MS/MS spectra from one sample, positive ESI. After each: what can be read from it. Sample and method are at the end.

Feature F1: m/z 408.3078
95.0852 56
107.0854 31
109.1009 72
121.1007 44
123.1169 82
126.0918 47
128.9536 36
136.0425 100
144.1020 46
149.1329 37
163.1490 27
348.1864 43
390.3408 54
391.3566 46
Small ions: 149.1329 C11H17+, 144.1020 C7H14NO2+, 126.0918 C7H12NO+, 123.1169 C9H15+, 121.1007 C9H13+, 109.1009 C8H13+, 107.0854 C8H11+, 95.0852 C7H11+. RT = 28.1 min

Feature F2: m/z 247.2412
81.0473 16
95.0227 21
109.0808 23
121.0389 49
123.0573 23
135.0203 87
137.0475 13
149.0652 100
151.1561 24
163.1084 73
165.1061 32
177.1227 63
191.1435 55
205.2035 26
Ion formula C18H31+; adduct and structure open. A better scan would help confirm this. Much of the strong signal is not assigned to this ion. RT = 28.3 min

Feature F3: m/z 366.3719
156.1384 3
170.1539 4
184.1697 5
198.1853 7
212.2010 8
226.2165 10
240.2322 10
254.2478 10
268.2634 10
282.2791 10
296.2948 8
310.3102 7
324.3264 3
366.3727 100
Tentatively N-pentylnonadec-9-enamide, CCCCCCCCCC=CCCCCCCCC(=O)NCCCCC or a related isomer (C24H47NO, [M+H]+). Class: Fatty Acyls. (p = 0.52). RT = 28.4 min.
Peak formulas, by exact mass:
  366.3727 C24H48NO+ precursor
  324.3264 C21H42NO+ (loss of C3H6)
  310.3102 C20H40NO+ (loss of C4H8)
  296.2948 C19H38NO+ (loss of C5H10)
  282.2791 C18H36NO+ (loss of C6H12)
  268.2634 C17H34NO+ (loss of C7H14)
  254.2478 C16H32NO+
  240.2322 C15H30NO+
  226.2165 C14H28NO+
  212.2010 C13H26NO+
  198.1853 C12H24NO+
  184.1697 C11H22NO+
  170.1539 C10H20NO+
  156.1384 C9H18NO+

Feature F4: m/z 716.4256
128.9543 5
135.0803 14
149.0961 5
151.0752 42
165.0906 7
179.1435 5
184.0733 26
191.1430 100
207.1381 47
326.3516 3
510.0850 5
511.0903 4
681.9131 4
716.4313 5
Ion formula probably C42H58N3O7+. (p = 0.67). RT = 28.6 min.
Possible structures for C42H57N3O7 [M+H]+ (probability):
  16% Cc1cc(C(C)(C)C)c(O)c(C)c1Cn1c(=O)n(Cc2c(C)cc(C(C)(C)C)c(O)c2C)c(=O)n(Cc2c(C)c(O)c(C(C)(C)C)c(O)c2C)c1=O (in silico)
  84% other
Peak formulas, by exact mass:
  716.4313 C42H58N3O7+ precursor
  207.1381 C13H19O2+
  191.1430 C13H19O+
  184.0733 C9H12O4+•
  179.1435 C12H19O+
  165.0906 C10H13O2+
  151.0752 C9H11O2+
  149.0961 C10H13O+
  135.0803 C9H11O+

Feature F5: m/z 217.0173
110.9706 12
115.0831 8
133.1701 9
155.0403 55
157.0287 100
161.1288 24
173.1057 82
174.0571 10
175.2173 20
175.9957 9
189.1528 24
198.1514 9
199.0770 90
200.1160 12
No confident match or formula. RT = 29.0 min

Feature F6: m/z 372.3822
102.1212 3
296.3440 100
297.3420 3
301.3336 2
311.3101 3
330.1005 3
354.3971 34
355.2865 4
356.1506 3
Ion formula C23H50NO2+; adduct and structure open. A better scan would help confirm this. (p = 0.97). RT = 29.1 min.
Possible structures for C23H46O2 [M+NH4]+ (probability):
  27% Tricosanoate, CCCCCCCCCCCCCCCCCCCCCCC(=O)O
  73% other

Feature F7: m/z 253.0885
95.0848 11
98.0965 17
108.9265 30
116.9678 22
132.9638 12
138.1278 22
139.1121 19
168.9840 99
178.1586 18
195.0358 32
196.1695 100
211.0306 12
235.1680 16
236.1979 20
Small ions: 139.1121 C9H15O+. RT = 29.2 min

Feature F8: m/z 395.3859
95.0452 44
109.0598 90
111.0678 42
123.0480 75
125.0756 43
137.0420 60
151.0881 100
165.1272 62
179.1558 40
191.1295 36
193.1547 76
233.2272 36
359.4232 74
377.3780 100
Ion formula C26H51O2+; adduct and structure open. A better scan would help confirm this. Much of the strong signal is not assigned to this ion. RT = 29.4 min

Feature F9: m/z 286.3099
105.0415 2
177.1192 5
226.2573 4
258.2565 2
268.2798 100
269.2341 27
Ion formula C18H40NO+; adduct and structure open. A better scan would help confirm this. Much of the strong signal is not assigned to this ion. RT = 30.0 min

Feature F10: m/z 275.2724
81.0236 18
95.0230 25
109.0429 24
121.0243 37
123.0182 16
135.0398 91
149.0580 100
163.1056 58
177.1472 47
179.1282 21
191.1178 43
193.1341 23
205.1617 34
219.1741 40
Ion formula C20H35+; adduct and structure open. A better scan would help confirm this. Much of the strong signal is not assigned to this ion. RT = 30.1 min

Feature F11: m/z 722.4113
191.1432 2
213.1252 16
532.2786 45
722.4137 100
Tentatively Antioxidant TH-1790, Cc1cc(C(C)(C)C)c(O)c(C)c1Cn1c(=O)n(Cc2c(C)cc(C(C)(C)C)c(O)c2C)c(=O)n(Cc2c(C)cc(C(C)(C)C)c(O)c2C)c1=O (C42H57N3O6, [M+Na]+). Class: Benzene and substituted derivatives. (p = 0.57). RT = 30.2 min.
Possible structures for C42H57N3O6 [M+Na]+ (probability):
  57% Antioxidant TH-1790, Cc1cc(C(C)(C)C)c(O)c(C)c1Cn1c(=O)n(Cc2c(C)cc(C(C)(C)C)c(O)c2C)c(=O)n(Cc2c(C)cc(C(C)(C)C)c(O)c2C)c1=O
  4% CCc1cc(Cn2c(=O)n(Cc3cc(CC)c(O)c(C(C)(C)C)c3)c(=O)n(Cc3cc(CC)c(O)c(C(C)(C)C)c3)c2=O)cc(C(C)(C)C)c1O
  4% CC(C)c1cc(Cn2c(=O)n(Cc3cc(C(C)C)c(O)c(C(C)C)c3)c(=O)n(Cc3cc(C(C)C)c(O)c(C(C)C)c3)c2=O)cc(C(C)C)c1O
  35% other
Peak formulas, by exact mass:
  722.4137 C42H57N3NaO6+ precursor
  213.1252 C13H18NaO+

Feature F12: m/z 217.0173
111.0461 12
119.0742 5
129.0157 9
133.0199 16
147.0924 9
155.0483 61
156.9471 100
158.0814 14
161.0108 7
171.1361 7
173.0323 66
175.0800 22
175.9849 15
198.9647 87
Unassigned. RT = 30.3 min

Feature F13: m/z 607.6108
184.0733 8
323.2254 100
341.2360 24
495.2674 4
Ranked ion formulas (unconfirmed): C39H79N2O2+, score 0.16. RT = 30.4 min

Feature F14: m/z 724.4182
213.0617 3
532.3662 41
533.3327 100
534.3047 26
Ion formula probably C42H57N3NaO6+. The selected precursor is its M+2 isotope peak. RT = 30.6 min

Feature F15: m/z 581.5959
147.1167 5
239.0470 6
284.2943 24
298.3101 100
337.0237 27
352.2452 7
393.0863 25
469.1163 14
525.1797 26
Ranked ion formulas (unconfirmed): C37H77N2O2+, score 0.37. RT = 30.6 min

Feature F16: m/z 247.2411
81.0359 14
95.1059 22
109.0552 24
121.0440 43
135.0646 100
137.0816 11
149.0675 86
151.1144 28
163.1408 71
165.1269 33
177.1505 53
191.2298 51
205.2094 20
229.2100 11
Ion formula C18H31+; adduct and structure open. A better scan would help confirm this. Much of the strong signal is not assigned to this ion. RT = 30.9 min

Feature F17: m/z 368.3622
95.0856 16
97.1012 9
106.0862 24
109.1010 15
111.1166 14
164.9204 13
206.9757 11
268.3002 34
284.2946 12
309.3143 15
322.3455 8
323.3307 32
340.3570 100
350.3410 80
Small ions: 111.1166 C8H15+, 109.1010 C8H13+, 106.0862 C4H12NO2+, 97.1012 C7H13+, 95.0856 C7H11+. RT = 31.0 min

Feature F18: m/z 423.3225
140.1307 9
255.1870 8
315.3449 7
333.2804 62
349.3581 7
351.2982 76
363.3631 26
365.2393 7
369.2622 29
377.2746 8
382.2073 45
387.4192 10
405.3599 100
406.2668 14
Ion formula probably C27H44NaO2+. Another ion of the same compound would help confirm this. Much of the strong signal is not assigned to this ion. RT = 31.4 min

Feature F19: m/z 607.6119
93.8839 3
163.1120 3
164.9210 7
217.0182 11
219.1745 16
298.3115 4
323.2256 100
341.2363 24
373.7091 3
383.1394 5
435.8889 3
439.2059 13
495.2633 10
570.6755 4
Ranked ion formulas (unconfirmed): C39H79N2O2+, score 0.25. RT = 31.5 min

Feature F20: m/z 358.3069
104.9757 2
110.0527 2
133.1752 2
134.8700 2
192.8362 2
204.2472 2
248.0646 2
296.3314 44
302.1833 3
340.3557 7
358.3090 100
Ion formula C22H41NNaO+; adduct and structure open. Another ion of the same compound would help confirm this. RT = 31.8 min

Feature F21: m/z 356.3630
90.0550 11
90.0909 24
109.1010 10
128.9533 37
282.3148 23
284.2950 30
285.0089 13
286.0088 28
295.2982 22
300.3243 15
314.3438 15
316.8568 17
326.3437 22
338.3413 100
Small ions: 109.1010 C8H13+, 90.0909 C4H12NO+, 90.0550 C3H8NO2+. RT = 31.9 min

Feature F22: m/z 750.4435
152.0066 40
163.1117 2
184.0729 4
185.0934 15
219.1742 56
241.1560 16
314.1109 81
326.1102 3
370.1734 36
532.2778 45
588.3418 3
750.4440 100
C44H61N3NaO6+; most likely C44H61N3O6 as [M+Na]+. No structure assigned. (p = 0.86). RT = 31.9 min.
Possible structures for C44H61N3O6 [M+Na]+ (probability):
  24% CC(C)(C)c1cc(Cn2c(=O)n(Cc3cc(C(C)(C)C)c(O)c(C(C)(C)C)c3)c(=O)n(Cc3cc(C(C)(C)C)c(O)c(C(C)(C)C)c3)c2=O)ccc1O
  3% CCCCc1cc(O)ccc1Cn1c(=O)n(Cc2cc(CCCC)c(O)c(CCCC)c2)c(=O)n(Cc2cc(CCCC)c(O)c(CCCC)c2)c1=O
  73% other
Peak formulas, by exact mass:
  750.4440 C44H61N3NaO6+ precursor
  532.2778 C29H39N3NaO5+
  370.1734 C18H25N3NaO4+
  314.1109 C14H17N3NaO4+
  241.1560 C15H22NaO+
  219.1742 C15H23O+
  185.0934 C11H14NaO+
  184.0729 C10H11NNaO+
  152.0066 C3H3N3NaO3+

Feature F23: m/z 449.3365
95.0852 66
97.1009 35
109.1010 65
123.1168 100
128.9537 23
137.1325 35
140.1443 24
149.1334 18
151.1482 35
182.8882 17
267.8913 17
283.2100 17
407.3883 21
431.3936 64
Ion formula probably C26H45N2O4+. A better scan would help confirm this. (p = 0.74). RT = 32.1 min.
Peak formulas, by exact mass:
  151.1482 C11H19+
  149.1334 C11H17+
  140.1443 C9H18N+
  137.1325 C10H17+
  123.1168 C9H15+
  109.1010 C8H13+
  97.1009 C7H13+
  95.0852 C7H11+

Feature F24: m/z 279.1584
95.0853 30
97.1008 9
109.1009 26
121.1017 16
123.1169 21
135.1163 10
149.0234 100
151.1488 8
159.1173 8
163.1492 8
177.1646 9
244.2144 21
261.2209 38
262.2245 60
C16H23O4+; most likely C16H22O4 as [M+H]+. No structure assigned. Class: Benzene and substituted derivatives. A better scan would help confirm this. (p = 0.89). RT = 32.2 min.
Possible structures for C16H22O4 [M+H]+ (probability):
  27% Dibutyl phthalate, CCCCOC(=O)c1ccccc1C(=O)OCCCC
  3% Octyl hydrogen phthalate, CCCCCCCCOC(=O)c1ccccc1C(=O)O
  3% Diisobutyl phthalate, CC(C)COC(=O)c1ccccc1C(=O)OCC(C)C
  67% other
Peak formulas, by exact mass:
  177.1646 C13H21+
  163.1492 C12H19+
  159.1173 C12H15+
  151.1488 C11H19+
  149.0234 C8H5O3+
  135.1163 C10H15+
  123.1169 C9H15+
  121.1017 C9H13+
  109.1009 C8H13+
  97.1008 C7H13+
  95.0853 C7H11+

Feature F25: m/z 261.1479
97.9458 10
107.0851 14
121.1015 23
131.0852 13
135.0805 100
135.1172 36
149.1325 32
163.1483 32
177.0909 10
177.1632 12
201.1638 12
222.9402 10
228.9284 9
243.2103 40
Ion formula probably C16H21O3+. (p = 0.81). RT = 32.3 min.
Peak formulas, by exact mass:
  177.1632 C13H21+ (loss of C3O3)
  177.0909 C11H13O2+ (loss of C5H8O)
  163.1483 C12H19+ (loss of C4H2O3)
  149.1325 C11H17+
  135.1172 C10H15+
  135.0805 C9H11O+
  131.0852 C10H11+
  121.1015 C9H13+
  107.0851 C8H11+

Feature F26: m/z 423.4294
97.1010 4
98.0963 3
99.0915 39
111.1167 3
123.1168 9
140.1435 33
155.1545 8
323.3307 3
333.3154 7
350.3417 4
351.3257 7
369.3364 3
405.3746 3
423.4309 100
Tentatively N-(2,2,6,6-tetramethylpiperidin-4-yl)octadecanamide, CCCCCCCCCCCCCCCCCC(=O)NC1CC(C)(C)NC(C)(C)C1 or a related isomer (C27H54N2O, [M+H]+). (p = 0.63). RT = 32.5 min.
Possible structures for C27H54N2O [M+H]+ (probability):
  63% N-(2,2,6,6-tetramethylpiperidin-4-yl)octadecanamide, CCCCCCCCCCCCCCCCCC(=O)NC1CC(C)(C)NC(C)(C)C1
  37% other
Peak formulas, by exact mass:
  423.4309 C27H55N2O+ precursor
  350.3417 C23H44NO+ (loss of C4H11N)
  323.3307 C22H43O+
  155.1545 C9H19N2+
  140.1435 C9H18N+
  123.1168 C9H15+
  111.1167 C8H15+
  99.0915 C5H11N2+
  98.0963 C6H12N+
  97.1010 C7H13+

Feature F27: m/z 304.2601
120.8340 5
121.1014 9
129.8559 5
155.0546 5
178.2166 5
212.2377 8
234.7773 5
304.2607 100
Ion formula C18H35NNaO+; adduct and structure open. Another ion of the same compound would help confirm this. RT = 32.6 min

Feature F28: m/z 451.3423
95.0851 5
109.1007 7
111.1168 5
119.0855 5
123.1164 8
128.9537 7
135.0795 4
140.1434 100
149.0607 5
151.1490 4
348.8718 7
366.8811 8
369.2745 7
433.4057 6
Small ions: 140.1434 C9H18N+, 123.1164 C9H15+, 109.1007 C8H13+. Ranked ion formulas (unconfirmed): C28H43N4O+, score 0.19. RT = 32.8 min

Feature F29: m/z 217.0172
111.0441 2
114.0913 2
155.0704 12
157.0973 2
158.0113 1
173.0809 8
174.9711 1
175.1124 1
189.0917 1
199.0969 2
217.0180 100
Small ions: 111.0441 C6H7O2+. RT = 32.8 min

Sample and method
Organism: Homo sapiens
MS platform: LTQ Orbitrap Velos
Sample: method: lipidomics, positive mode; treatment: MERS-CoV delta35 mutant infection; time: 18 hours; material: Calu-3 2B4 cells
Dataset: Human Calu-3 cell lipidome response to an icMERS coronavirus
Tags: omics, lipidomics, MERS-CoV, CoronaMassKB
